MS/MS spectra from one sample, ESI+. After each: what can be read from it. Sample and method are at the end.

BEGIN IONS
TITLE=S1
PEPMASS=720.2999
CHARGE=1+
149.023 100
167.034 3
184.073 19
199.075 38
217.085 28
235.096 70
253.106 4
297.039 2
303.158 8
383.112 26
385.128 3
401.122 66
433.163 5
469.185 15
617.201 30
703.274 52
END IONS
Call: Best ion formula, uncertain: C39H46NO12+. Estimated probability 0.69. tR 16.7 min.
Fragment ions: 703.274: C39H43O12+ (NH3 lost); 617.201: C34H33O11+; 469.185: C26H29O8+; 433.163: C26H25O6+; 401.122: C21H21O8+; 383.112: C21H19O7+; 303.158: C18H23O4+; 253.106: C13H17O5+; 235.096: C13H15O4+; 217.085: C13H13O3+; 199.075: C13H11O2+; 184.073: C9H12O4+•; 149.023: C8H5O3+

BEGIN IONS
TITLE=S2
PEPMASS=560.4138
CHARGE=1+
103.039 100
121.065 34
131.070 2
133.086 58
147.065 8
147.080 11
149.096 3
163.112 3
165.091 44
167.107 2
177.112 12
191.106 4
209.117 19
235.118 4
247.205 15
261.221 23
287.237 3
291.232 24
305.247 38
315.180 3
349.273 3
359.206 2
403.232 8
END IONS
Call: Best ion formula, uncertain: C30H58NO8+. Estimated probability 0.59. tR 16.4 min.
Fragment ions: 403.232: C20H35O8+; 305.247: C20H33O2+; 291.232: C19H31O2+; 261.221: C18H29O+; 247.205: C17H27O+; 235.118: C10H19O6+; 209.117: C12H17O3+; 165.091: C10H13O2+; 147.080: C10H11O+; 147.065: C6H11O4+; 121.065: C8H9O+; 103.039: C4H7O3+
Chance of each structure for C30H54O8 [M+NH4]+: CCCCCCCCCCc1ccc(OCCOCCOCCOCCOCCOCCOCCO)cc1 (in silico) (0.07); CCCCCCCC(C)(C)c1ccc(OCCOCCOCCOCCOCCOCCOCCO)cc1 (in silico) (0.03); something else (0.90)

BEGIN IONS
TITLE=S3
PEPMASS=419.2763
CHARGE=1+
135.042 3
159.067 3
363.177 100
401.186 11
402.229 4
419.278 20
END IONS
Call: Composition C23H40NaO5+; not identified further. This ion alone may not settle the call. Much of the strong signal is not assigned to this ion. tR 16.3 min.

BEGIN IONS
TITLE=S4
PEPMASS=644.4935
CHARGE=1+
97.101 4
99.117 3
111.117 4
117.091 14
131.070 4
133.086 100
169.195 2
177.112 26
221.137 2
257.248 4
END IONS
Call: [M+NH4]+ of C32H66O11; a weak lead is CCCCCCCCCCCCOCCOCCOCCOCCOCCOCCOCCOCCOCCOCCO or something close to it. Likely class: Organooxygen compounds. Estimated probability 0.70. tR 16.3 min.
Fragment ions: 177.112: C8H17O4+; 133.086: C6H13O3+; 117.091: C6H13O2+; 97.101: C7H13+
Chance of each structure for C32H66O11 [M+NH4]+: CCCCCCCCCCCCOCCOCCOCCOCCOCCOCCOCCOCCOCCOCCO (0.70); something else (0.30)

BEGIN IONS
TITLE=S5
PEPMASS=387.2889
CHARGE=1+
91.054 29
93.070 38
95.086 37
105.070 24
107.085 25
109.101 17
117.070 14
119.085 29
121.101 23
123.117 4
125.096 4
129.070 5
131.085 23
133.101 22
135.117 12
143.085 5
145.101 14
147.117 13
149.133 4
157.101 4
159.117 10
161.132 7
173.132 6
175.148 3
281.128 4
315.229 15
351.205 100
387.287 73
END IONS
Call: Composition C25H39O3+; not identified further. Estimated probability 0.99. tR 16.3 min.
Fragment ions: 387.287: C25H39O3+ (precursor); 173.132: C13H17+; 161.132: C12H17+; 159.117: C12H15+; 149.133: C11H17+; 147.117: C11H15+; 145.101: C11H13+; 143.085: C11H11+; 135.117: C10H15+; 133.101: C10H13+; 131.085: C10H11+; 129.070: C10H9+; 125.096: C8H13O+; 123.117: C9H15+; 121.101: C9H13+; 119.085: C9H11+; 117.070: C9H9+; 109.101: C8H13+; 107.085: C8H11+; 105.070: C8H9+; 95.086: C7H11+; 93.070: C7H9+; 91.054: C7H7+

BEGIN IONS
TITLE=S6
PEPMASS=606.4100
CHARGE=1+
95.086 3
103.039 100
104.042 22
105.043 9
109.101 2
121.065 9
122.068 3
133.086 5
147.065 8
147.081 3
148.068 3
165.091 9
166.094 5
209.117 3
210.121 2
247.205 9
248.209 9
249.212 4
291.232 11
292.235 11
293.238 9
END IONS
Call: Fragments with one fitting formula: 121.065 C8H9O+, 103.039 C4H7O3+. tR 16.4 min.

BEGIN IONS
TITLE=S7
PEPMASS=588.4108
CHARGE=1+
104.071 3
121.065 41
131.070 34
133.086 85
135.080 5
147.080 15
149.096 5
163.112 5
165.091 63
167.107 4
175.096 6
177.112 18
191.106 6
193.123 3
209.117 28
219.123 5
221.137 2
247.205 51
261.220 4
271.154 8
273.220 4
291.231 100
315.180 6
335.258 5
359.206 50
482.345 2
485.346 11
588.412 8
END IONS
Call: Likely formula C31H54O9 ([M+NH4]+, ion C31H58NO9+). Estimated probability 0.78. tR 16.3 min.
Fragment ions: 588.412: C31H58NO9+ (precursor); 485.346: C27H49O7+; 359.206: C18H31O7+; 335.258: C21H35O3+; 315.180: C16H27O6+; 291.231: C19H31O2+; 273.220: C19H29O+; 271.154: C14H23O5+; 247.205: C17H27O+; 219.123: C10H19O5+; 209.117: C12H17O3+; 191.106: C12H15O2+; 175.096: C8H15O4+; 167.107: C10H15O2+; 165.091: C10H13O2+; 163.112: C11H15O+; 149.096: C10H13O+; 147.080: C10H11O+; 135.080: C9H11O+; 131.070: C6H11O3+; 121.065: C8H9O+
Chance of each structure for C31H54O9 [M+NH4]+: CCCCCCCCCc1ccc(OCCOCCOCCOCCOCCOCCOCCC(=O)OC)cc1 (0.48); CCCCCCCCCc1ccc(OCCOCCOCCOCCOCCOCCOCCCC(=O)O)cc1 (0.15); something else (0.37)

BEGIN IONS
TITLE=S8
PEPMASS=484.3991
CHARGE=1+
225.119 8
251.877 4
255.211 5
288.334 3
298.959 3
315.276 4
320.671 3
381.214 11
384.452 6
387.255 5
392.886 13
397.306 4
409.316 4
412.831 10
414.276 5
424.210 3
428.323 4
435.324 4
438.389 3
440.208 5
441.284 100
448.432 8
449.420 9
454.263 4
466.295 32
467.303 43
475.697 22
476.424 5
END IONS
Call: Best ion formula, uncertain: C28H54NO5+. A better scan would help confirm this. Much of the strong signal is not assigned to this ion. tR 16.4 min.

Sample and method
Source: Homo sapiens
MS platform: LTQ Orbitrap Velos
Preparation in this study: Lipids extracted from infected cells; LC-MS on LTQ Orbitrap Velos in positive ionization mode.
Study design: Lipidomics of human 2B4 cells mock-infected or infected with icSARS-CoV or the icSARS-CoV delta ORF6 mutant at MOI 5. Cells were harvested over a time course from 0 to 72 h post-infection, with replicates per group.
Run details: treatment: icSARS-CoV delta ORF6 mutant infection; method: lipidomics, positive ionization, LTQ Orbitrap Velos; time: 48 h post-infection; strain: 2B4; material: cells; dose: MOI 5
Study: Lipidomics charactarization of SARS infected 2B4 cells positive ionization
Keywords: proteomics
MassIVE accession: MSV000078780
